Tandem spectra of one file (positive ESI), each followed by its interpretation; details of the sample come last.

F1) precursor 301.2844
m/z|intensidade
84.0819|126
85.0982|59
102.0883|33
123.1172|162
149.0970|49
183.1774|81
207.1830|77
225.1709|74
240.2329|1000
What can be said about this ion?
Ion formula probably C17H37N2O2+. Confidence 0.63. Observed at 1495 s.
Annotated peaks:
123.1172 C9H15+
240.2329 C15H30NO+
Candidates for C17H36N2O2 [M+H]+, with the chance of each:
lauramidopropyl dimethylamine oxide, CCCCCCCCCCCC(=O)NCCC[N+](C)(C)[O-]: 30%
N-[3-(2-hydroxyethylamino)propyl]dodecanamide, CCCCCCCCCCCC(=O)NCCCNCCO: 3%
something else: 67%

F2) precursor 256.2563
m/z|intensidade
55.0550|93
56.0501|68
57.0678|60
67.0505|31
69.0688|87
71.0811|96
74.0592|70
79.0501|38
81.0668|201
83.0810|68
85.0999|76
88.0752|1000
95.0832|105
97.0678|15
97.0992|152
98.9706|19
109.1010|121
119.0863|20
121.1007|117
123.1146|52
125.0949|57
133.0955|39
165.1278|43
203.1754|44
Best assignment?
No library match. No formula scored well. Small ions: 56.0501 C3H6N+, 55.0550 C4H7+. Observed at 1542 s.

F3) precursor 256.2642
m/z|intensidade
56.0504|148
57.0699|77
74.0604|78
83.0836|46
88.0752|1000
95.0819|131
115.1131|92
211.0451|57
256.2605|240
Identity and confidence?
Likely Palmitamide, CCCCCCCCCCCCCCCC(N)=O or a close isomer (C16H33NO, [M+H]+). Confidence 0.71. Observed at 1554 s.
Annotated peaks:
56.0504 C3H6N+
57.0699 C4H9+
74.0604 C3H8NO+
88.0752 C4H10NO+
256.2605 precursor
Candidates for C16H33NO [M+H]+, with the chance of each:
Palmitamide, CCCCCCCCCCCCCCCC(N)=O: 71%
something else: 29%

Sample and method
Organism or sample type: Vibrio cholerae
MS platform: 6530A Q-TOF LC/MS
Strain: O1 El Tor A1552 smooth variant
Medium: Lysogeny Broth
Project: Vibrio cholerae in planktonic and biofilm growth modes exposed to Ag nanoparticles
MassIVE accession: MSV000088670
